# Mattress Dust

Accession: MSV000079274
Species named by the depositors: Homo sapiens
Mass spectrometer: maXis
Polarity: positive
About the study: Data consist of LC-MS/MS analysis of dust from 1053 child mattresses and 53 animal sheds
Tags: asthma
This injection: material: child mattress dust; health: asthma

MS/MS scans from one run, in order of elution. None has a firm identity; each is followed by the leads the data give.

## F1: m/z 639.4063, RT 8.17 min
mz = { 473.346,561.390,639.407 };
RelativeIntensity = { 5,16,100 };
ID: Tentative composition C33H60NaO10+. This scan alone may not settle the call.

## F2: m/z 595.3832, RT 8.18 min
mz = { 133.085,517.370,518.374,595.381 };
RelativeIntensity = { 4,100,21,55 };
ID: Tentative composition C33H55O9+. This scan alone may not settle the call.

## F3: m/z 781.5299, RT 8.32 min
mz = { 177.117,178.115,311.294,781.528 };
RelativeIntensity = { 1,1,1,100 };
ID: Tentative composition C38H78NaO14+. Another ion of the same compound would help confirm this.

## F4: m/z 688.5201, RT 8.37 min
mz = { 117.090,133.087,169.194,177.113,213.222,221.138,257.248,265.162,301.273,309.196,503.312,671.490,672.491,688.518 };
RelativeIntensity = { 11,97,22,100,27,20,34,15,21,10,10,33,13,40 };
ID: Tentatively CCCCCCCCCCCCOCCOCCOCCOCCOCCOCCOCCOCCOCCOCCOCCO or a related isomer (C34H70O12, [M+NH4]+). Likely class: Organooxygen compounds.
Peaks:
- 688.518 C34H74NO12+ (precursor)
- 671.490 C34H71O12+
- 301.273 C18H37O3+
- 265.162 C12H25O6+
- 257.248 C16H33O2+
- 221.138 C10H21O5+
- 213.222 C14H29O+
- 169.194 C12H25+
- 117.090 C6H13O2+
Possible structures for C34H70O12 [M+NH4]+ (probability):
- CCCCCCCCCCCCOCCOCCOCCOCCOCCOCCOCCOCCOCCOCCOCCO 0.61
- other 0.39

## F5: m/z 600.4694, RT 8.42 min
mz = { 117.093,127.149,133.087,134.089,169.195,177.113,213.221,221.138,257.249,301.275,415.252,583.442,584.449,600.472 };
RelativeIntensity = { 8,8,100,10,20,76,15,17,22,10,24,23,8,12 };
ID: [M+NH4]+ of C30H62O10; probably Polidocanol, CCCCCCCCCCCCOCCOCCOCCOCCOCCOCCOCCOCCOCCO or a near isomer. Likely class: Organooxygen compounds.
Peaks:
- 600.472 C30H66NO10+ (precursor)
- 583.442 C30H63O10+
- 415.252 C18H39O10+
- 301.275 C18H37O3+
- 257.249 C16H33O2+
- 221.138 C10H21O5+
- 213.221 C14H29O+
- 169.195 C12H25+
- 127.149 C9H19+
- 117.093 C6H13O2+
Possible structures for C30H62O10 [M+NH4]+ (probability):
- Polidocanol, CCCCCCCCCCCCOCCOCCOCCOCCOCCOCCOCCOCCOCCO 0.71
- other 0.29

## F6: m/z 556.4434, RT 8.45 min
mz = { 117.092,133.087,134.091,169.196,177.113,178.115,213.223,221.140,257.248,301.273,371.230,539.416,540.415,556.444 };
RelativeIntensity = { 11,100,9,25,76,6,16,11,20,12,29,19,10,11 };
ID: Tentatively Octaethylene glycol monododecyl ether, CCCCCCCCCCCCOCCOCCOCCOCCOCCOCCOCCOCCO or a related isomer (C28H58O9, [M+NH4]+). Likely class: Organooxygen compounds.
Peaks:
- 556.444 C28H62NO9+ (precursor)
- 540.415 C27H58NO9+
- 539.416 C28H59O9+
- 371.230 C16H35O9+
- 301.273 C18H37O3+
- 257.248 C16H33O2+
- 221.140 C10H21O5+
- 213.223 C14H29O+
- 169.196 C12H25+
- 117.092 C6H13O2+
Possible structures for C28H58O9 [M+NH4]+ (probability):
- Octaethylene glycol monododecyl ether, CCCCCCCCCCCCOCCOCCOCCOCCOCCOCCOCCOCCO 0.60
- other 0.40

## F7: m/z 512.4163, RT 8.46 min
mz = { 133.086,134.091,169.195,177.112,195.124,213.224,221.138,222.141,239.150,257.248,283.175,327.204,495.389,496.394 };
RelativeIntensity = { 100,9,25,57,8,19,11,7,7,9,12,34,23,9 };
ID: Tentatively Dodecylheptaglycol, CCCCCCCCCCCCOCCOCCOCCOCCOCCOCCOCCO or a related isomer (C26H54O8, [M+NH4]+). Likely class: Organooxygen compounds.
Peaks:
- 495.389 C26H55O8+
- 327.204 C14H31O8+
- 283.175 C12H27O7+
- 257.248 C16H33O2+
- 239.150 C10H23O6+
- 221.138 C10H21O5+
- 195.124 C8H19O5+
- 169.195 C12H25+
Possible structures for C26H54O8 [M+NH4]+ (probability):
- Dodecylheptaglycol, CCCCCCCCCCCCOCCOCCOCCOCCOCCOCCOCCO 0.64
- other 0.36

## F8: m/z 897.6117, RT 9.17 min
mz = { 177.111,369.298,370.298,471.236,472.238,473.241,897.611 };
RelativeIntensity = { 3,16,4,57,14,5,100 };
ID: Tentative composition C44H90NaO16+. Another ion of the same compound would help confirm this.

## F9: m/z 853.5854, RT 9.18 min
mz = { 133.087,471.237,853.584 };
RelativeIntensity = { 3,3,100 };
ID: Ion formula C42H86NaO15+; adduct and structure open. Another ion of the same compound would help confirm this.

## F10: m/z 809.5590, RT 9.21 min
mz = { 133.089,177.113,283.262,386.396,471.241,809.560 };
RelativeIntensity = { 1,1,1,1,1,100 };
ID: Likely formula C40H82O14 ([M+Na]+, ion C40H82NaO14+). Likely class: Organooxygen compounds. Another ion of the same compound would help confirm this.
Peaks:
- 809.560 C40H82NaO14+ (precursor)
- 471.241 C20H39O12+
- 283.262 C18H35O2+

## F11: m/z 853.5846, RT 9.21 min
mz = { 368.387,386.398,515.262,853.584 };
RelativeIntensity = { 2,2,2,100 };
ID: Ion formula C42H86NaO15+; adduct and structure open. Another ion of the same compound would help confirm this.

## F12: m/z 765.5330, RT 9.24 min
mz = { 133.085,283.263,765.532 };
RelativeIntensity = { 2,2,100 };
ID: Tentative composition C38H78NaO13+. Another ion of the same compound would help confirm this.
Peaks:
- 765.532 C38H78NaO13+ (precursor)
- 283.263 C18H35O2+

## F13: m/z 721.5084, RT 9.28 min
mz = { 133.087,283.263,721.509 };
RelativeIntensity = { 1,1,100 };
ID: Likely formula C36H74O12 ([M+Na]+, ion C36H74NaO12+). Another ion of the same compound would help confirm this.
Peaks:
- 721.509 C36H74NaO12+ (precursor)
- 283.263 C18H35O2+

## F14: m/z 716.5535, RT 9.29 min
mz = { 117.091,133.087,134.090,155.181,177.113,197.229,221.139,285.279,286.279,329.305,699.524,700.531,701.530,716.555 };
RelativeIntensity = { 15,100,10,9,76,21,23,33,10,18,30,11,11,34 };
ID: Likely formula C36H74O12 ([M+NH4]+, ion C36H78NO12+). Likely class: Organooxygen compounds.
Peaks:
- 716.555 C36H78NO12+ (precursor)
- 699.524 C36H75O12+
- 329.305 C20H41O3+
- 285.279 C18H37O2+
- 221.139 C10H21O5+
- 155.181 C11H23+
- 117.091 C6H13O2+
Possible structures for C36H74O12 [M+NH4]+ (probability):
- CCCCCCCCCCCCCCOCCOCCOCCOCCOCCOCCOCCOCCOCCOCCOCCO 0.43
- other 0.57

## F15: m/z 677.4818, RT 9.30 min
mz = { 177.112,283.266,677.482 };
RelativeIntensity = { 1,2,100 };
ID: Tentatively CCCCCCCCCCCCCCOCCOCCOCCOCCOCCOCCOCCOCCOCCOCCO or a related isomer (C34H70O11, [M+Na]+). Likely class: Organooxygen compounds. Another ion of the same compound would help confirm this.
Peaks:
- 677.482 C34H70NaO11+ (precursor)
- 283.266 C18H35O2+

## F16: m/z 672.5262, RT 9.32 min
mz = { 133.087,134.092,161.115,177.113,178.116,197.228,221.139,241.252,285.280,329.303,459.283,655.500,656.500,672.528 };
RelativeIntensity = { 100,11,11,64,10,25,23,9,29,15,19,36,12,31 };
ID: Tentatively CCCCCCCCCCCCCCOCCOCCOCCOCCOCCOCCOCCOCCOCCOCCO or a related isomer (C34H70O11, [M+NH4]+). Likely class: Organooxygen compounds.
Peaks:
- 672.528 C34H74NO11+ (precursor)
- 655.500 C34H71O11+
- 459.283 C20H43O11+
- 329.303 C20H41O3+
- 285.280 C18H37O2+
- 241.252 C16H33O+
- 221.139 C10H21O5+
- 197.228 C14H29+
Possible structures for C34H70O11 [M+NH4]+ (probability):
- CCCCCCCCCCCCCCOCCOCCOCCOCCOCCOCCOCCOCCOCCOCCO 0.52
- other 0.48

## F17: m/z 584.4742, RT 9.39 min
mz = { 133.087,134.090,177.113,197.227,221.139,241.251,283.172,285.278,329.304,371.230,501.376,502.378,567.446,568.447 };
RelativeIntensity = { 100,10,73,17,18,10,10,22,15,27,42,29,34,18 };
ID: Tentatively CCCCCCCCCCCCCCOCCOCCOCCOCCOCCOCCOCCOCCO or a related isomer (C30H62O9, [M+NH4]+). Likely class: Organooxygen compounds.
Peaks:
- 568.447 C29H62NO9+
- 567.446 C30H63O9+
- 371.230 C16H35O9+
- 285.278 C18H37O2+
- 241.251 C16H33O+
- 221.139 C10H21O5+
- 197.227 C14H29+
Possible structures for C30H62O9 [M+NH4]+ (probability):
- CCCCCCCCCCCCCCOCCOCCOCCOCCOCCOCCOCCOCCO 0.50
- other 0.50

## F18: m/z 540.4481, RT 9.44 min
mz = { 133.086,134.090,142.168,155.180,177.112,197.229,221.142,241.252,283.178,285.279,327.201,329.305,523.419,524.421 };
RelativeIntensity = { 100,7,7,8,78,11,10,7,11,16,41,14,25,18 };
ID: Likely formula C28H58O8 ([M+NH4]+, ion C28H62NO8+). Likely class: Organooxygen compounds. This scan alone may not settle the call.
Peaks:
- 524.421 C27H58NO8+
- 523.419 C28H59O8+
- 327.201 C14H31O8+
- 285.279 C18H37O2+
- 241.252 C16H33O+
- 197.229 C14H29+
- 155.180 C11H23+
Possible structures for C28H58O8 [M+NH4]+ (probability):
- CCCCCCCCCCCCCCOCCOCCOCCOCCOCCOCCOCCO 0.36
- other 0.64

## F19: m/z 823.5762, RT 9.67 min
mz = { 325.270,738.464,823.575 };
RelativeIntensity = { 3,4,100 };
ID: Likely formula C41H84O14 ([M+Na]+, ion C41H84NaO14+). Likely class: Organooxygen compounds. Another ion of the same compound would help confirm this.

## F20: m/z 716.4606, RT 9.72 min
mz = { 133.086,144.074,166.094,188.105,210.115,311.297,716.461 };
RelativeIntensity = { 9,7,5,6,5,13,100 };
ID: Tentative composition C34H70NO12S+. This scan alone may not settle the call.
Peaks:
- 716.461 C34H70NO12S+ (precursor)
- 311.297 C20H39O2+
- 210.115 C8H20NO3S+

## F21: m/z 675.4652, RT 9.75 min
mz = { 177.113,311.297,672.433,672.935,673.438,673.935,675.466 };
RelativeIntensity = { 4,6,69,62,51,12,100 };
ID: Tentative composition C34H68NaO11+. Much of the strong signal is not assigned to this ion.

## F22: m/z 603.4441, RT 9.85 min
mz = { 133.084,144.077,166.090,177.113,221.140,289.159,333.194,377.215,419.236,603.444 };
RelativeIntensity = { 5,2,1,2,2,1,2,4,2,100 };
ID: Likely formula C31H64O9 ([M+Na]+, ion C31H64NaO9+).
Peaks:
- 603.444 C31H64NaO9+ (precursor)
- 377.215 C16H34NaO8+
Possible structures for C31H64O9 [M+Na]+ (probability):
- CCCCCCCCCCCCCCCOCCOCCOCCOCCOCCOCCOCCOCCO 0.28
- CCCCCCCCCCCCCOCCOCCOCCOCCOCCOCCOCCOCCOCC 0.16
- CCCCCCCCCCCCOCC(C)OCC(C)OCC(C)OCCOCCOCCOCCOCCO 0.04
- other 0.52

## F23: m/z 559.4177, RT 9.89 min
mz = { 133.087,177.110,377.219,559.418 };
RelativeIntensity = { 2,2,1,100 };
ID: Tentative composition C29H60NaO8+. Another ion of the same compound would help confirm this.

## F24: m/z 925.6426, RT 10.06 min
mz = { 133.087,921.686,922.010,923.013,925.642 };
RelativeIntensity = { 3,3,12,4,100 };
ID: Tentative composition C46H94NaO16+. Another ion of the same compound would help confirm this.

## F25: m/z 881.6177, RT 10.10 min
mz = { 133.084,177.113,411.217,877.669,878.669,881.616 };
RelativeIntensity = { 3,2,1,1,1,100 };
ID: Tentatively CCCCCCCCCCCCCCCCOCCOCCOCCOCCOCCOCCOCCOCCOCCOCCOCCOCCOCCOCCO or a related isomer (C44H90O15, [M+Na]+). Another ion of the same compound would help confirm this.

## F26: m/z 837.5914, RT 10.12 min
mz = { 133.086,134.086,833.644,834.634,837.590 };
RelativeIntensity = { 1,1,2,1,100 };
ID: Tentative composition C42H86NaO14+. Another ion of the same compound would help confirm this.

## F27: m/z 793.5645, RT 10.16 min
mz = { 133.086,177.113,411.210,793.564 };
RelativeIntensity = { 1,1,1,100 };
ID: Tentatively CCCCCCCCCCCCCCCCOCCOCCOCCOCCOCCOCCOCCOCCOCCOCCOCCOCCO or a related isomer (C40H82O13, [M+Na]+). Another ion of the same compound would help confirm this.

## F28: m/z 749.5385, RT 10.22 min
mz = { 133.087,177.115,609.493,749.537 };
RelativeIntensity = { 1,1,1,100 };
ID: Ion formula C38H78NaO12+; adduct and structure open. Another ion of the same compound would help confirm this.
Peaks:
- 749.537 C38H78NaO12+ (precursor)
- 609.493 C33H69O9+

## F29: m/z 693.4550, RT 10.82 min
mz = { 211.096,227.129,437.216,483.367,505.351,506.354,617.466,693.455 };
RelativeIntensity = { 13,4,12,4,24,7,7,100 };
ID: Tentative composition C37H66NaO10+.
Peaks:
- 693.455 C37H66NaO10+ (precursor)
- 437.216 C21H34NaO8+
- 227.129 C12H19O4+
